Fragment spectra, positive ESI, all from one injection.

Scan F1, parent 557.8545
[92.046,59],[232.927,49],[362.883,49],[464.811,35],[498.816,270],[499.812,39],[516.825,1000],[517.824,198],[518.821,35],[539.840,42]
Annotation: Likely inorganic or metal-containing ion. (p = 0.80). Eluted at 6.7 min.

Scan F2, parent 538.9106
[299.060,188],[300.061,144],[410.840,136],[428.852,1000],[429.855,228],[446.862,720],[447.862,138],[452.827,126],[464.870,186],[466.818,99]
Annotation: Likely inorganic or metal-containing ion. (p = 0.80). Eluted at 6.8 min.

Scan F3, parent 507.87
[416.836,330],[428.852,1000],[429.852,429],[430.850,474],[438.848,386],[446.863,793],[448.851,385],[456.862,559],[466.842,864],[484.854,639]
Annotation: Likely inorganic or metal-containing ion. (p = 0.80). Eluted at 6.8 min.

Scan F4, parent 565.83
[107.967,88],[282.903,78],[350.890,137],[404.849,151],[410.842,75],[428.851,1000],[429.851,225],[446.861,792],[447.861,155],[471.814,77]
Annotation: Likely inorganic or metal-containing ion. (p = 0.80). Eluted at 6.8 min.

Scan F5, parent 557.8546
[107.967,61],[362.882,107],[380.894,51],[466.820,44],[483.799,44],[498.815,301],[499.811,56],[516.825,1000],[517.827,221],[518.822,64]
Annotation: Likely inorganic or metal-containing ion. (p = 0.80). Eluted at 6.8 min.

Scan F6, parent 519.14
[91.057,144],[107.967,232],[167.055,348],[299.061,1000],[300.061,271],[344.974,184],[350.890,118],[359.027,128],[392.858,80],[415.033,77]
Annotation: Likely siloxane background ion. (p = 0.95). Eluted at 6.9 min.

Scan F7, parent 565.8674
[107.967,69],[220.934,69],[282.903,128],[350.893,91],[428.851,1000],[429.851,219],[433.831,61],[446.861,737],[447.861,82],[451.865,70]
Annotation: Likely inorganic or metal-containing ion. (p = 0.80). Eluted at 6.9 min.

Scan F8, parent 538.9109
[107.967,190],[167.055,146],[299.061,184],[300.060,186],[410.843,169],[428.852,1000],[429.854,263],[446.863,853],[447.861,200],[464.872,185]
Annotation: Likely inorganic or metal-containing ion. (p = 0.80). Eluted at 6.9 min.

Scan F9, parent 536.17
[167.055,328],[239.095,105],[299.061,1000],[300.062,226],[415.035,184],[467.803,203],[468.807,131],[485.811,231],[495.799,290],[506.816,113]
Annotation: Likely siloxane background ion. (p = 0.95). Eluted at 6.9 min.

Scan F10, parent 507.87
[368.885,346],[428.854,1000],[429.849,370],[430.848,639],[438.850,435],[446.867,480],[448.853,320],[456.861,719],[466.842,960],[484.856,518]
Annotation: Likely inorganic or metal-containing ion. (p = 0.80). Eluted at 6.9 min.

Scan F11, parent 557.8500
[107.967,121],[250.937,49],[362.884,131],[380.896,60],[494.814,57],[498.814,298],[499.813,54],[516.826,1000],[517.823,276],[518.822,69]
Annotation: Likely inorganic or metal-containing ion. (p = 0.80). Eluted at 6.9 min.

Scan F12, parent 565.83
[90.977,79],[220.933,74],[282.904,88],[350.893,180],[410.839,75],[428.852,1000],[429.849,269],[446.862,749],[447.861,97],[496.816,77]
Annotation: Likely inorganic or metal-containing ion. (p = 0.80). Eluted at 7.0 min.

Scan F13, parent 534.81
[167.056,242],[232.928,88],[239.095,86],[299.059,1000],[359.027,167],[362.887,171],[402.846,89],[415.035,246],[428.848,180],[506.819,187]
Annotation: Likely inorganic or metal-containing ion. (p = 0.80). Eluted at 7.0 min.

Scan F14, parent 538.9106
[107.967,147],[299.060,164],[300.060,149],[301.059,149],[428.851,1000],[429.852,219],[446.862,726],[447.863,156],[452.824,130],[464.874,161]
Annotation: Likely inorganic or metal-containing ion. (p = 0.80). Eluted at 7.0 min.

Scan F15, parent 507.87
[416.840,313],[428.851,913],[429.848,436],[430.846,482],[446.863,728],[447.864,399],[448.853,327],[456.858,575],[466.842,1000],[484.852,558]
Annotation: Likely inorganic or metal-containing ion. (p = 0.80). Eluted at 7.0 min.

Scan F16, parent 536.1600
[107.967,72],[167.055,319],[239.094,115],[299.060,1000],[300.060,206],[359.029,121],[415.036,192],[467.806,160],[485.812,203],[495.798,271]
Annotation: Likely siloxane background ion. (p = 0.95). Eluted at 7.0 min.

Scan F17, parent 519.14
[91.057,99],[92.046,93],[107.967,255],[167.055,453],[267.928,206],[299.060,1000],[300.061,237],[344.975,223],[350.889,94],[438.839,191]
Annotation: Likely siloxane background ion. (p = 0.95). Eluted at 7.0 min.

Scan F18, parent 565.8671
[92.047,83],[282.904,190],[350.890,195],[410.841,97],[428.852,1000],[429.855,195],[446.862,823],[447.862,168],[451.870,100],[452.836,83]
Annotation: Likely inorganic or metal-containing ion. (p = 0.80). Eluted at 7.0 min.

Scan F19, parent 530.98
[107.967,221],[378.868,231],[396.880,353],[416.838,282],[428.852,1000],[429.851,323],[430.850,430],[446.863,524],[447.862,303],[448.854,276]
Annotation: Likely inorganic or metal-containing ion. (p = 0.80). Eluted at 7.0 min.

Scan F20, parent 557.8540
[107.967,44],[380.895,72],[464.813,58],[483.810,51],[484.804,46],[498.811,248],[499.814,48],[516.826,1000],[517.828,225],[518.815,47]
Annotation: Likely inorganic or metal-containing ion. (p = 0.80). Eluted at 7.0 min.

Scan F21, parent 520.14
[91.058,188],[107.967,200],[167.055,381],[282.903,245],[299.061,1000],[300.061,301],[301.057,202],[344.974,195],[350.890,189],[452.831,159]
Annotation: Likely siloxane background ion. This scan alone may not settle the call. (p = 0.91). Eluted at 7.1 min.

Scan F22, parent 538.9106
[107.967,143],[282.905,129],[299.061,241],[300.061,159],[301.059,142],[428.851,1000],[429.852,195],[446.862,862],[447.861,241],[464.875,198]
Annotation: Likely inorganic or metal-containing ion. (p = 0.80). Eluted at 7.1 min.

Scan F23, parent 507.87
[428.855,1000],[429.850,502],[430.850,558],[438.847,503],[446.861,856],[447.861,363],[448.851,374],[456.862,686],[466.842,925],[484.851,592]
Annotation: Likely inorganic or metal-containing ion. (p = 0.80). Eluted at 7.1 min.

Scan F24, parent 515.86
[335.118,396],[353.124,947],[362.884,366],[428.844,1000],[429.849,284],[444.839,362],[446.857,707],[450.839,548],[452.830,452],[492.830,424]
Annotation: Likely inorganic or metal-containing ion. (p = 0.80). Eluted at 7.1 min.

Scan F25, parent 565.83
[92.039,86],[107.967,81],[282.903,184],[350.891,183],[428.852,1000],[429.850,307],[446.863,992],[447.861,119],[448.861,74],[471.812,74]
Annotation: Likely inorganic or metal-containing ion. (p = 0.80). Eluted at 7.1 min.

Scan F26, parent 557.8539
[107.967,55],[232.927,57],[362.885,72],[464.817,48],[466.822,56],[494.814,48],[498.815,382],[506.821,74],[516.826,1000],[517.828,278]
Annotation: Likely inorganic or metal-containing ion. (p = 0.80). Eluted at 7.1 min.

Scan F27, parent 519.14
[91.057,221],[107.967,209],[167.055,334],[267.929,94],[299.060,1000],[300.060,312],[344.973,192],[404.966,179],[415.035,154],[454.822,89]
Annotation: Likely siloxane background ion. (p = 0.95). Eluted at 7.2 min.

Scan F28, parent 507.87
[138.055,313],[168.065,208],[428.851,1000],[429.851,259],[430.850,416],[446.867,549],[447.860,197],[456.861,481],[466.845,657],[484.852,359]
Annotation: Likely inorganic or metal-containing ion. (p = 0.80). Eluted at 7.2 min.

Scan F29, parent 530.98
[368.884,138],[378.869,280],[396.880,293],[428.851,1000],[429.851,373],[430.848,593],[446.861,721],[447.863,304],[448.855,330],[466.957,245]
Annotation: Likely inorganic or metal-containing ion. (p = 0.80). Eluted at 7.2 min.

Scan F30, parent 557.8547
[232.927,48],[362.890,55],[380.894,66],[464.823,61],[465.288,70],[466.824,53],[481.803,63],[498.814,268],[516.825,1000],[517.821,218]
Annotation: Likely inorganic or metal-containing ion. (p = 0.80). Eluted at 7.3 min.

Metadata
Organism: Nostoc punctiforme
Acquired on: Q Exactive
Preparation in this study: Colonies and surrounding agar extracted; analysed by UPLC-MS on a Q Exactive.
Genotype: wild type
Strain: ATCC 29133 (PCC 73102)
Extract: agar surrounding colonies
Dataset: Nostoc punctiforme ATCC 29133
Repository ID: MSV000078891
